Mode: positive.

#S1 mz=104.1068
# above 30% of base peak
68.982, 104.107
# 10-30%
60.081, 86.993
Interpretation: The ion is C5H14NO+. Much of the strong signal is not assigned to this ion. Elutes at 1.1 min.

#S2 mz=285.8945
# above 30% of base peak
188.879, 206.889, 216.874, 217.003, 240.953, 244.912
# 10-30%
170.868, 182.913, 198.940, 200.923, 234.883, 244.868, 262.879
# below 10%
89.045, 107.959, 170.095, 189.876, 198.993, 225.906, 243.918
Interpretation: Ion formula probably C4H5BrN3O3S2+. Elutes at 1.1 min.

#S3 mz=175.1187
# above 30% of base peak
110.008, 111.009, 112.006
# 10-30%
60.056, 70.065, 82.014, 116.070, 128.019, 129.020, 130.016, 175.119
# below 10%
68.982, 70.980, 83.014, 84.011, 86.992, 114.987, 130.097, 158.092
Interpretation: The ion is C6H15N4O2+. This scan alone may not settle the call. Much of the strong signal is not assigned to this ion. Elutes at 1.1 min.

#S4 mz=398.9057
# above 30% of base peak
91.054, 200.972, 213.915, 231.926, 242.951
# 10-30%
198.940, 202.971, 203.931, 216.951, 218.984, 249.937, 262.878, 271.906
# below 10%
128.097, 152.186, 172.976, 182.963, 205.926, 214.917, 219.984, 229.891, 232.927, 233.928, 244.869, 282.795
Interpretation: Reads as inorganic or metal-containing ion. Elutes at 1.1 min.

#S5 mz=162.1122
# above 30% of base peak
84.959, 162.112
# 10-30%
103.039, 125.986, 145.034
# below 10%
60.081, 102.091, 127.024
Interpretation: The ion is C7H16NO3+. Much of the strong signal is not assigned to this ion. Elutes at 1.1 min.

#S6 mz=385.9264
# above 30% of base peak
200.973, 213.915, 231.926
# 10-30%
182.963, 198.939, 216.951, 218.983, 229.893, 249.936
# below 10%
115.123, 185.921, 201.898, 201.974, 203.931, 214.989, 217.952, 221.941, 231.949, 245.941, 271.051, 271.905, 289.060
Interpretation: Reads as inorganic or metal-containing ion. This scan alone may not settle the call. Elutes at 1.1 min.

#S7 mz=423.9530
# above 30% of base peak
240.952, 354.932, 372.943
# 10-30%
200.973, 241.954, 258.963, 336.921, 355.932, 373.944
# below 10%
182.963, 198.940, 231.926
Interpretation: Reads as inorganic or metal-containing ion. Elutes at 1.1 min.

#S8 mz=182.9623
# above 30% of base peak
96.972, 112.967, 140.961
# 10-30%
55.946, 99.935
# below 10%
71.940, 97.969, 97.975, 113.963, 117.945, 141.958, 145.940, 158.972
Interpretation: Reads as inorganic or metal-containing ion. Elutes at 1.1 min.

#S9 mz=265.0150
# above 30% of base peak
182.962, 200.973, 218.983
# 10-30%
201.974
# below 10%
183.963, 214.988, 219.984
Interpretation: Reads as inorganic or metal-containing ion. Elutes at 1.1 min.

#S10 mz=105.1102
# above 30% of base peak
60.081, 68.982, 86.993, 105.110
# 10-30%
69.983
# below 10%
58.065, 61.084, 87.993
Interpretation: The ion is C5H14NO+. The selected precursor is its M+1 isotope peak. Elutes at 1.1 min.

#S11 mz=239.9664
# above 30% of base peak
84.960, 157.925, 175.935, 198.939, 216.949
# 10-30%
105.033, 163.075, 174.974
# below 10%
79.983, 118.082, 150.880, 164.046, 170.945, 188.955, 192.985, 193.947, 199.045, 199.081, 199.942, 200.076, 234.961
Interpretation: Reads as inorganic or metal-containing ion. This scan alone may not settle the call. Elutes at 1.2 min.

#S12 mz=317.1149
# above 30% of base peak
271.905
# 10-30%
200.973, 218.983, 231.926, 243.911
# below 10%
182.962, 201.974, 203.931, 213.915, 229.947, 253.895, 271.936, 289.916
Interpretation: Ion formula probably C16H22KO4+. This ion alone may not settle the call. Much of the strong signal is not assigned to this ion. Elutes at 1.2 min.

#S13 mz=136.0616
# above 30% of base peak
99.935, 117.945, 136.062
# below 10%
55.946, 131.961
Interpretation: The ion is C5H6N5+. Much of the strong signal is not assigned to this ion. Elutes at 1.2 min.

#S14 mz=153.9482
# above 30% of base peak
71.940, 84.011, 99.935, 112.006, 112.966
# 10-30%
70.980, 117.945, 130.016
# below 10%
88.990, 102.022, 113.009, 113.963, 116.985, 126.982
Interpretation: Reads as inorganic or metal-containing ion. This scan alone may not settle the call. Elutes at 1.2 min.

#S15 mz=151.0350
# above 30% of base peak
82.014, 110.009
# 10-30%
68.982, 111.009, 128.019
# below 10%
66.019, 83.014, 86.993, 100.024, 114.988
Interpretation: Formula candidates: C3H7N2O5+, score 0.33. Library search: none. Elutes at 1.2 min.

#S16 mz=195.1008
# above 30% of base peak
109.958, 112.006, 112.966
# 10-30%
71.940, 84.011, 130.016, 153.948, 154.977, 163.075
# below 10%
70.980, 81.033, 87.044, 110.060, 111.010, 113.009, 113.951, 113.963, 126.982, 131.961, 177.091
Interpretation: The ion is C11H15O3+. This scan alone may not settle the call. Much of the strong signal is not assigned to this ion. Elutes at 1.2 min.

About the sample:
Organisms in the study include: Aspergillaceae sp., Meruliaceae sp.
Mass spectrometer: Q Exactive Plus
Preparation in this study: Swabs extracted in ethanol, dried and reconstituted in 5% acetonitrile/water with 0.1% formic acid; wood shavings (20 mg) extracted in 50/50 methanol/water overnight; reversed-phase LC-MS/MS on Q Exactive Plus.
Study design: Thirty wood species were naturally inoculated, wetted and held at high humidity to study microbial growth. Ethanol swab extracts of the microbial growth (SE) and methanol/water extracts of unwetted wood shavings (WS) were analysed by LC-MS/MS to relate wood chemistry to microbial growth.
Run details: material: surface swab of wetted wood coupon (microbial growth); method: reverse phase LC-MS/MS, Q Exactive Plus; extract: ethanol swab extract
Project: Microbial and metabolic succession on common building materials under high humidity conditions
